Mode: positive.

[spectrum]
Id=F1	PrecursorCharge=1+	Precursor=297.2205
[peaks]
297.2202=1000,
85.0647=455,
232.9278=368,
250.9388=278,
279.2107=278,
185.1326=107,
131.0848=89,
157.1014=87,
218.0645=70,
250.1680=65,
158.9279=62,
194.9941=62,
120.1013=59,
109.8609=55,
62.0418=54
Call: Neutral losses: H2O to 279.2107. Ion formula C21H29O+; adduct and structure open. This scan alone may not settle the call. Elutes at 198 s.

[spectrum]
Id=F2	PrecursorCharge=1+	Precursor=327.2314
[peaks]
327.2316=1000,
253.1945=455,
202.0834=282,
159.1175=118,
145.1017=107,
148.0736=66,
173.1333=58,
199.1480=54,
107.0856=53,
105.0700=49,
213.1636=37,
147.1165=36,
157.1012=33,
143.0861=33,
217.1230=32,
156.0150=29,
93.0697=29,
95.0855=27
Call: [M+H-H2O]+ of C22H32O3; a weak lead is Testosterone propionate, CCC(=O)OC1CCC2C3CCC4=CC(=O)CCC4(C)C3CCC12C or something close to it. Elutes at 198 s.
Chance of each structure for C22H32O3 [M+H-H2O]+: Testosterone propionate, CCC(=O)OC1CCC2C3CCC4=CC(=O)CCC4(C)C3CCC12C 45%; something else 55%

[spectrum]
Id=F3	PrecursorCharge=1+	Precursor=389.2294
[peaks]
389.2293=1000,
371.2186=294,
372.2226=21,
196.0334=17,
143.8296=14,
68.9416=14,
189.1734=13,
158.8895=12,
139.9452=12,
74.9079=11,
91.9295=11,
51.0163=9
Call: Neutral losses: H2O to 371.2186. Tentatively Arbaprostil, CCCCCC(C)(O)C=CC1C(O)CC(=O)C1CC=CCCCC(=O)O (C21H34O5, [M+Na]+). This scan alone may not settle the call. Elutes at 197 s.
Chance of each structure for C21H34O5 [M+Na]+: Arbaprostil, CCCCCC(C)(O)C=CC1C(O)CC(=O)C1CC=CCCCC(=O)O 53%; 15(R)-15-methyl Prostaglandin D2, CCCCCC(C)(O)C=CC1C(=O)CC(O)C1CC=CCCCC(=O)O 7%; CCCCC(C)C(O)C=CC1C(O)CC(=O)C1CC=CCCCC(=O)O 6%; something else 34%

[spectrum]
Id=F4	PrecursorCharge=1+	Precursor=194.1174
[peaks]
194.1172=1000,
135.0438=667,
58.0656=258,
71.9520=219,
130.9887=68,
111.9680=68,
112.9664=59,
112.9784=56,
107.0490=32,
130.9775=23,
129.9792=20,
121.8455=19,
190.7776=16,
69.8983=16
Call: Neutral losses: C3H9N to 135.0438. C11H16NO2+; most likely C11H16NO2 as [M]+. No structure assigned. Elutes at 195 s.
Chance of each structure for C11H16NO2 [M]+: (4-carboxyphenyl)methyl-trimethylazanium, C[N+](C)(C)Cc1ccc(C(=O)O)cc1 48%; (3-carboxyphenyl)methyl-trimethylazanium, C[N+](C)(C)Cc1cccc(C(=O)O)c1 3%; something else 49%

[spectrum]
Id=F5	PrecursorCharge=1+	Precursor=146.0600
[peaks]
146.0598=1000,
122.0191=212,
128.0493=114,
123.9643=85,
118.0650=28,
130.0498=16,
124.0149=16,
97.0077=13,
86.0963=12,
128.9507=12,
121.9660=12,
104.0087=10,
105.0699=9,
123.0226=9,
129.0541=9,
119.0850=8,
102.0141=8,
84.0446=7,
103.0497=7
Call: Neutral losses: H2O to 128.0493, CO to 118.0650. Ion formula C9H8NO+; adduct and structure open. Elutes at 191 s.

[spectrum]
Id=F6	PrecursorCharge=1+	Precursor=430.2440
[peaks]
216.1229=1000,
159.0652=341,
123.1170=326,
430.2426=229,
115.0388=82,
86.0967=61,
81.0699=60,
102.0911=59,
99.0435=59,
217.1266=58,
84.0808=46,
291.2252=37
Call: [M+H]+ of C21H35NO8, probably COC(=O)CCC(=O)OCCN1C(C)(C)CC(OC(=O)CCC(=O)OC)CC1(C)C. Class: Carboxylic acids and derivatives. Elutes at 187 s.
Chance of each structure for C21H35NO8 [M+H]+: COC(=O)CCC(=O)OCCN1C(C)(C)CC(OC(=O)CCC(=O)OC)CC1(C)C 78%; something else 22%

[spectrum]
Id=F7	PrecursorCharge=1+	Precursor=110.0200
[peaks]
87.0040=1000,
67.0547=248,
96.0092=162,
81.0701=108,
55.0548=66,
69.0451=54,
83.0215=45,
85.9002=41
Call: Probably not a sample metabolite as such: magnesium adduct ion, MgC2H4N3O+. This scan alone may not settle the call. Elutes at 192 s.

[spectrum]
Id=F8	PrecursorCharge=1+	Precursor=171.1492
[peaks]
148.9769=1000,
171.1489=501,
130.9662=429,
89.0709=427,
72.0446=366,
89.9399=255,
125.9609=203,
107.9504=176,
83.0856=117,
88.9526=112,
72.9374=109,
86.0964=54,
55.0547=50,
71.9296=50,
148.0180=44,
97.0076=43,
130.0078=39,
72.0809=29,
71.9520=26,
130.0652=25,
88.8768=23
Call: Peaks explained: 89.0709 C3H9N2O+, 86.0964 C5H12N+, 83.0856 C6H11+, 72.0446 C3H6NO+, 55.0547 C4H7+. Best ion formula, uncertain: C9H19N2O+. Some main peaks are unassigned, so the spectrum may be mixed. Elutes at 190 s.

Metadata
Source: Rattus
Mass spectrometer: Q Exactive
Preparation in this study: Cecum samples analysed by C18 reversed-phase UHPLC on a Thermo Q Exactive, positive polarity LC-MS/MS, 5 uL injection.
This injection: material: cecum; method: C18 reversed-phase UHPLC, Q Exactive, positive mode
Data set: SEED - Rat Cecum
